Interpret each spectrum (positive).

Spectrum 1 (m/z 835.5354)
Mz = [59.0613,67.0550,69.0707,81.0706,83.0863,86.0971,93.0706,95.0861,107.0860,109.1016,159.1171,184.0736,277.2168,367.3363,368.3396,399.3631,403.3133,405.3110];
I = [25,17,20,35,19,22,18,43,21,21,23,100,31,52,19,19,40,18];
By mass alone: 109.1016 C8H13+, 107.0860 C8H11+, 95.0861 C7H11+, 93.0706 C7H9+, 86.0971 C5H12N+, 83.0863 C6H11+, 81.0706 C6H9+, 69.0707 C5H9+, 67.0550 C5H7+, 59.0613 C2H7N2+. Formula: undetermined. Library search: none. Eluted at 14.8 min.

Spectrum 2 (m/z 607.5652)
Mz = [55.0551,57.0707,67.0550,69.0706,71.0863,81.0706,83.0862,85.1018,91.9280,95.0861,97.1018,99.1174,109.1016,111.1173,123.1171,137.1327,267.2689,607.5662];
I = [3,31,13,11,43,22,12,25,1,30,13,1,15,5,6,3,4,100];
Ion C39H75O4+, likely [M+H-H2O]+ of C39H76O5; structure open. Estimated probability 0.88. Eluted at 14.8 min.
Assigned peaks: 55.0551: C4H7+; 57.0707: C4H9+; 67.0550: C5H7+; 69.0706: C5H9+; 71.0863: C5H11+; 81.0706: C6H9+; 83.0862: C6H11+; 85.1018: C6H13+; 95.0861: C7H11+; 97.1018: C7H13+; 109.1016: C8H13+; 111.1173: C8H15+; 123.1171: C9H15+; 137.1327: C10H17+; 267.2689: C18H35O+; 607.5662: precursor

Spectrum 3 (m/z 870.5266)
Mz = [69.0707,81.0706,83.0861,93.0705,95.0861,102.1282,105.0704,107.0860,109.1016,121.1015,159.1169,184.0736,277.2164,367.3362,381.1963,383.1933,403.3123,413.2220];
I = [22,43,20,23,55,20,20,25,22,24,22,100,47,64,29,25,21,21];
By mass alone: 121.1015 C9H13+, 109.1016 C8H13+, 107.0860 C8H11+, 105.0704 C8H9+, 102.1282 C6H16N+, 95.0861 C7H11+, 93.0705 C7H9+, 83.0861 C6H11+, 81.0706 C6H9+, 69.0707 C5H9+. Formula: undetermined. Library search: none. Eluted at 14.8 min.

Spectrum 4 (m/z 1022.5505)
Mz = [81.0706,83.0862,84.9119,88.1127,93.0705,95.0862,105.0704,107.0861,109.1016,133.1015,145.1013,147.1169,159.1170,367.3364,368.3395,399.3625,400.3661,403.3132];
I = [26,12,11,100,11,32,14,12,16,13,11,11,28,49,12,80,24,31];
By mass alone: 133.1015 C10H13+, 109.1016 C8H13+, 107.0861 C8H11+, 105.0704 C8H9+, 95.0862 C7H11+, 93.0705 C7H9+, 88.1127 C5H14N+, 83.0862 C6H11+, 81.0706 C6H9+. Formula: undetermined. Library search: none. Eluted at 14.8 min.

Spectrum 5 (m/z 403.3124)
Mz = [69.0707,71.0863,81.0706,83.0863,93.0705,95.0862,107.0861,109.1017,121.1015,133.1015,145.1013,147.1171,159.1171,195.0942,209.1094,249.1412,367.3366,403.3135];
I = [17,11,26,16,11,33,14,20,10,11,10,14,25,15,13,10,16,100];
Neutral losses: HCl to 367.3366. By mass alone: 147.1171 C11H15+, 133.1015 C10H13+, 121.1015 C9H13+, 109.1017 C8H13+, 107.0861 C8H11+, 95.0862 C7H11+, 93.0705 C7H9+, 83.0863 C6H11+, 81.0706 C6H9+, 71.0863 C5H11+, 69.0707 C5H9+. Ranked ion formulas (unconfirmed): C28H39N2+ (score 0.11, explains 90%); C27H44Cl+ (score 0.08, explains 100%). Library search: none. Eluted at 14.8 min.

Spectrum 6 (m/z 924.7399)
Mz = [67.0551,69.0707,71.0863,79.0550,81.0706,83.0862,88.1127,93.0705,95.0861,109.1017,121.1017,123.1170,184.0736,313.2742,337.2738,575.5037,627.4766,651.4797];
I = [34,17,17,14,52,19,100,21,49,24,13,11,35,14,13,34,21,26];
By mass alone: 123.1170 C9H15+, 121.1017 C9H13+, 109.1017 C8H13+, 95.0861 C7H11+, 93.0705 C7H9+, 88.1127 C5H14N+, 83.0862 C6H11+, 81.0706 C6H9+, 79.0550 C6H7+, 71.0863 C5H11+, 69.0707 C5H9+, 67.0551 C5H7+. Formula: undetermined. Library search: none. Eluted at 14.9 min.

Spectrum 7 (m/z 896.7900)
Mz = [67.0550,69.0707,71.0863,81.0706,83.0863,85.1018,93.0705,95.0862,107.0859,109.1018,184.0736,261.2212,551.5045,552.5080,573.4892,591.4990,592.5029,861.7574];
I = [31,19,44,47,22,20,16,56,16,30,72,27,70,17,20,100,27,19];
Neutral losses: H2O + NH3 to 861.7574. By mass alone: 109.1018 C8H13+, 107.0859 C8H11+, 95.0862 C7H11+, 93.0705 C7H9+, 85.1018 C6H13+, 83.0863 C6H11+, 81.0706 C6H9+, 71.0863 C5H11+, 69.0707 C5H9+, 67.0550 C5H7+. Formula: undetermined. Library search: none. Eluted at 14.9 min.

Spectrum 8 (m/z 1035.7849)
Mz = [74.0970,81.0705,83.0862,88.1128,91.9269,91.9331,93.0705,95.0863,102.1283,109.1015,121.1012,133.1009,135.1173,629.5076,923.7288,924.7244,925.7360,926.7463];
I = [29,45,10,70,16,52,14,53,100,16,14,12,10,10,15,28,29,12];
By mass alone: 135.1173 C10H15+, 109.1015 C8H13+, 102.1283 C6H16N+, 95.0863 C7H11+, 93.0705 C7H9+, 88.1128 C5H14N+, 83.0862 C6H11+, 81.0705 C6H9+, 74.0970 C4H12N+. Formula: undetermined. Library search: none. Eluted at 14.9 min.

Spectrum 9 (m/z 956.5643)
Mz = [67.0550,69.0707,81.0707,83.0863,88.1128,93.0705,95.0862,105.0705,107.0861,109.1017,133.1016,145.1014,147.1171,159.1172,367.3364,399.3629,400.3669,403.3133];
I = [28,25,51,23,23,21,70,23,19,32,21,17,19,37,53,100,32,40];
By mass alone: 159.1172 C12H15+, 147.1171 C11H15+, 145.1014 C11H13+, 133.1016 C10H13+, 109.1017 C8H13+, 107.0861 C8H11+, 105.0705 C8H9+, 95.0862 C7H11+, 93.0705 C7H9+, 88.1128 C5H14N+, 83.0863 C6H11+, 81.0707 C6H9+, 69.0707 C5H9+, 67.0550 C5H7+. Formula: undetermined. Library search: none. Eluted at 14.9 min.

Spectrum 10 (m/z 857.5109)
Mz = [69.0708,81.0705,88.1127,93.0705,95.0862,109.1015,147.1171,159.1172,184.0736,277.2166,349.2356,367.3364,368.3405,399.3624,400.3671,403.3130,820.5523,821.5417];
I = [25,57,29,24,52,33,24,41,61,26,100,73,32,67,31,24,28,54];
Neutral losses: HCl to 821.5417. By mass alone: 159.1172 C12H15+, 109.1015 C8H13+, 95.0862 C7H11+, 93.0705 C7H9+, 88.1127 C5H14N+, 81.0705 C6H9+, 69.0708 C5H9+. Formula: undetermined. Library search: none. Eluted at 14.9 min.

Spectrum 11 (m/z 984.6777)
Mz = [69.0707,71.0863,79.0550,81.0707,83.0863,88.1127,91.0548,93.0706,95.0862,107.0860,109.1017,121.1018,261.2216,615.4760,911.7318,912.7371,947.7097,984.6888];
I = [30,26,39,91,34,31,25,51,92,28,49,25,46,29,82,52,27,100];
By mass alone: 121.1018 C9H13+, 109.1017 C8H13+, 107.0860 C8H11+, 95.0862 C7H11+, 93.0706 C7H9+, 91.0548 C7H7+, 88.1127 C5H14N+, 83.0863 C6H11+, 81.0707 C6H9+, 79.0550 C6H7+, 71.0863 C5H11+, 69.0707 C5H9+. Possible markers: 91.0548 (benzyl or tropylium). Formula: undetermined. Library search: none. Eluted at 14.9 min.

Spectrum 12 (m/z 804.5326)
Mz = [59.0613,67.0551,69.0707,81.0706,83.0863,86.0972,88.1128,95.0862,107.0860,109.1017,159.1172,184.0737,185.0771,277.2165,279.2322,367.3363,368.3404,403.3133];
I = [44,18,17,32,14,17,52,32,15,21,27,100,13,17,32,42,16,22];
Ion formula probably C42H79NO11P+. This scan alone may not settle the call. Estimated probability 0.67. Eluted at 14.9 min.
Structure candidates for C42H78NO11P [M+H]+, most likely first: CCCCC=CCCCCCCCC(=O)OC(COC(=O)CCCCCCC1C(O)CC(O)C1C=CC(O)CCCCC)COP(=O)([O-])OCC[N+](C)(C)C 9%; CCCCC=CCCCCCCCC(=O)OCC(COP(=O)([O-])OCC[N+](C)(C)C)OC(=O)CCCCCCC1C(O)CC(O)C1C=CC(O)CCCCC 7%; none of these 84%
Assigned peaks: 67.0551: C5H7+; 69.0707: C5H9+; 81.0706: C6H9+; 83.0863: C6H11+; 86.0972: C5H12N+; 88.1128: C5H14N+; 95.0862: C7H11+; 107.0860: C8H11+; 109.1017: C8H13+; 159.1172: C12H15+; 277.2165: C18H29O2+; 279.2322: C18H31O2+; 367.3363: C27H43+

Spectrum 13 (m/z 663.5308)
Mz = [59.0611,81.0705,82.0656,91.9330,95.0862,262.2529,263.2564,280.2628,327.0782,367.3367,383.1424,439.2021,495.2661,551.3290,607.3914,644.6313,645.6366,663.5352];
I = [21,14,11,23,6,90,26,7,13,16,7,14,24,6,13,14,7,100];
Ion formula probably C39H76KO5+. Another ion of the same compound would help confirm this. Much of the strong signal is not assigned to this ion. Eluted at 14.9 min.

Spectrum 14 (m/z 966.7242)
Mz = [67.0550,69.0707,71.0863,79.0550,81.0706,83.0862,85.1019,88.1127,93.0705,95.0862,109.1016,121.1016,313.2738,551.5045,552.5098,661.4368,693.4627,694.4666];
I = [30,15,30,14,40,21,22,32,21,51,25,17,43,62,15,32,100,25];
By mass alone: 121.1016 C9H13+, 109.1016 C8H13+, 95.0862 C7H11+, 93.0705 C7H9+, 88.1127 C5H14N+, 85.1019 C6H13+, 83.0862 C6H11+, 81.0706 C6H9+, 79.0550 C6H7+, 71.0863 C5H11+, 69.0707 C5H9+, 67.0550 C5H7+. Formula: undetermined. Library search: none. Eluted at 14.9 min.

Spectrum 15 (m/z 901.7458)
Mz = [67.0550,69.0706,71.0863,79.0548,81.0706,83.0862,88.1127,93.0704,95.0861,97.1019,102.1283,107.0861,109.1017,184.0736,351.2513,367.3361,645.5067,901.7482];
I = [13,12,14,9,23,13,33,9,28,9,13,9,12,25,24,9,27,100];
By mass alone: 109.1017 C8H13+, 107.0861 C8H11+, 102.1283 C6H16N+, 97.1019 C7H13+, 95.0861 C7H11+, 93.0704 C7H9+, 88.1127 C5H14N+, 83.0862 C6H11+, 81.0706 C6H9+, 79.0548 C6H7+, 71.0863 C5H11+, 69.0706 C5H9+, 67.0550 C5H7+. Formula: undetermined. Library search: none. Eluted at 14.9 min.

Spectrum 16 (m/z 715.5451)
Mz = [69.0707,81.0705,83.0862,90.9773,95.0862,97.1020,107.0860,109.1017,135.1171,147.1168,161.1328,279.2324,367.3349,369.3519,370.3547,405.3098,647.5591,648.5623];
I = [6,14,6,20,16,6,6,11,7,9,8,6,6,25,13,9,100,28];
By mass alone: 161.1328 C12H17+, 135.1171 C10H15+, 109.1017 C8H13+, 107.0860 C8H11+, 97.1020 C7H13+, 95.0862 C7H11+, 83.0862 C6H11+, 81.0705 C6H9+, 69.0707 C5H9+. Formula: undetermined. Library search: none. Eluted at 14.9 min.

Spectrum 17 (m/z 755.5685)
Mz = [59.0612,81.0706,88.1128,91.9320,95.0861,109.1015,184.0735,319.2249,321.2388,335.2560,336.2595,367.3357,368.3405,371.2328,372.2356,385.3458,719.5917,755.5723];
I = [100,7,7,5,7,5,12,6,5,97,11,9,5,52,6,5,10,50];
By mass alone: 95.0861 C7H11+, 88.1128 C5H14N+, 81.0706 C6H9+, 59.0612 C2H7N2+. Ranked ion formulas (unconfirmed): C42H80N2O7P+ (score 0.15, explains 86%). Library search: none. Eluted at 14.9 min.

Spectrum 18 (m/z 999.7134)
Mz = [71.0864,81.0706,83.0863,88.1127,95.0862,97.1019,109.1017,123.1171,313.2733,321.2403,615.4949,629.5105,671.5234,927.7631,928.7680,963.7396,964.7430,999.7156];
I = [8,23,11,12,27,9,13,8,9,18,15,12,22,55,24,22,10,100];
Neutral losses: HCl to 963.7396. By mass alone: 123.1171 C9H15+, 109.1017 C8H13+, 97.1019 C7H13+, 95.0862 C7H11+, 88.1127 C5H14N+, 83.0863 C6H11+, 81.0706 C6H9+, 71.0864 C5H11+. Formula: undetermined. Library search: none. Eluted at 14.9 min.

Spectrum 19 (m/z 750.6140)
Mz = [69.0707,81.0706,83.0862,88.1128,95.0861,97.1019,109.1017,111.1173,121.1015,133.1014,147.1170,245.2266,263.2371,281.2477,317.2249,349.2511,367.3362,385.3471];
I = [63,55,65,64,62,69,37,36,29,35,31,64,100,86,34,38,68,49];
By mass alone: 133.1014 C10H13+, 121.1015 C9H13+, 111.1173 C8H15+, 109.1017 C8H13+, 97.1019 C7H13+, 95.0861 C7H11+, 88.1128 C5H14N+, 83.0862 C6H11+, 81.0706 C6H9+, 69.0707 C5H9+. Ranked ion formulas (unconfirmed): C45H85NO5P+ (score 0.20, explains 100%). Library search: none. Eluted at 14.9 min.

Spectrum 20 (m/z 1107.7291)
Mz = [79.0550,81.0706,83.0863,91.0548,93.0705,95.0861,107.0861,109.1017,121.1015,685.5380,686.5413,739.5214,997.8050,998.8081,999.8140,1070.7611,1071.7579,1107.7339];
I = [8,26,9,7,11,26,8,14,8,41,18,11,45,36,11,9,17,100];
Neutral losses: HCl to 1071.7579. By mass alone: 121.1015 C9H13+, 109.1017 C8H13+, 107.0861 C8H11+, 95.0861 C7H11+, 93.0705 C7H9+, 91.0548 C7H7+, 83.0863 C6H11+, 81.0706 C6H9+, 79.0550 C6H7+. Possible markers: 91.0548 (benzyl or tropylium). Formula: undetermined. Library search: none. Eluted at 14.9 min.

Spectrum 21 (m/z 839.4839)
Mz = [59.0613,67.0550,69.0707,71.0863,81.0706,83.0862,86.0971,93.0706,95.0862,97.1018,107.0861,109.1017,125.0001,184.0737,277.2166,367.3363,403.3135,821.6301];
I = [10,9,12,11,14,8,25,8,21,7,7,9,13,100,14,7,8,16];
By mass alone: 109.1017 C8H13+, 107.0861 C8H11+, 97.1018 C7H13+, 95.0862 C7H11+, 93.0706 C7H9+, 86.0971 C5H12N+, 83.0862 C6H11+, 81.0706 C6H9+, 71.0863 C5H11+, 69.0707 C5H9+, 67.0550 C5H7+, 59.0613 C2H7N2+. Formula: undetermined. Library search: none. Eluted at 14.9 min.

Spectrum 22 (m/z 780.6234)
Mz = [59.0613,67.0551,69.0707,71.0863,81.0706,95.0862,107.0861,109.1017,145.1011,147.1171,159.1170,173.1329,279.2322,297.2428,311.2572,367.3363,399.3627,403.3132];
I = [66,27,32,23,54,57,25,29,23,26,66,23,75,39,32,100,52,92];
By mass alone: 147.1171 C11H15+, 109.1017 C8H13+, 107.0861 C8H11+, 95.0862 C7H11+, 81.0706 C6H9+, 71.0863 C5H11+, 69.0707 C5H9+, 67.0551 C5H7+, 59.0613 C2H7N2+. Formula: undetermined. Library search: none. Eluted at 14.9 min.

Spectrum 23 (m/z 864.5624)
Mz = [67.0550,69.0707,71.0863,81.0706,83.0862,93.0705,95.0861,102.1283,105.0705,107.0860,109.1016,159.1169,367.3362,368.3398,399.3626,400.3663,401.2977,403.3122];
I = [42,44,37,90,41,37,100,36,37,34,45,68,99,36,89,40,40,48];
By mass alone: 109.1016 C8H13+, 107.0860 C8H11+, 105.0705 C8H9+, 102.1283 C6H16N+, 95.0861 C7H11+, 93.0705 C7H9+, 83.0862 C6H11+, 81.0706 C6H9+, 71.0863 C5H11+, 69.0707 C5H9+, 67.0550 C5H7+. Formula: undetermined. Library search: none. Eluted at 14.9 min.

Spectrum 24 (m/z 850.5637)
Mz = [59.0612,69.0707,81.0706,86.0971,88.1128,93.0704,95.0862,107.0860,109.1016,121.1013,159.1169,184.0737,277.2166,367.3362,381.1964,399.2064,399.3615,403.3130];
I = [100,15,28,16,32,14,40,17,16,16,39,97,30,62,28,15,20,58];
By mass alone: 121.1013 C9H13+, 109.1016 C8H13+, 107.0860 C8H11+, 95.0862 C7H11+, 93.0704 C7H9+, 88.1128 C5H14N+, 86.0971 C5H12N+, 81.0706 C6H9+, 69.0707 C5H9+, 59.0612 C2H7N2+. Formula: undetermined. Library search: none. Eluted at 14.9 min.

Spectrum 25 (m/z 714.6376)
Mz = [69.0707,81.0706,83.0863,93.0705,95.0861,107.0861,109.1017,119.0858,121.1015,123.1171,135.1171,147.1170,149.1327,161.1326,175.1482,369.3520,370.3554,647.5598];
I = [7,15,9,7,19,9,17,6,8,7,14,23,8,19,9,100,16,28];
Ion formula probably C46H84NO4+. Estimated probability 0.76. Eluted at 14.9 min.
Assigned peaks: 69.0707: C5H9+; 81.0706: C6H9+; 83.0863: C6H11+; 93.0705: C7H9+; 95.0861: C7H11+; 107.0861: C8H11+; 109.1017: C8H13+; 119.0858: C9H11+; 121.1015: C9H13+; 123.1171: C9H15+; 135.1171: C10H15+; 147.1170: C11H15+; 149.1327: C11H17+; 161.1326: C12H17+; 175.1482: C13H19+; 369.3520: C27H45+

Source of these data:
Organism: Homo sapiens
Mass spectrometer: Q-Exactive
Preparation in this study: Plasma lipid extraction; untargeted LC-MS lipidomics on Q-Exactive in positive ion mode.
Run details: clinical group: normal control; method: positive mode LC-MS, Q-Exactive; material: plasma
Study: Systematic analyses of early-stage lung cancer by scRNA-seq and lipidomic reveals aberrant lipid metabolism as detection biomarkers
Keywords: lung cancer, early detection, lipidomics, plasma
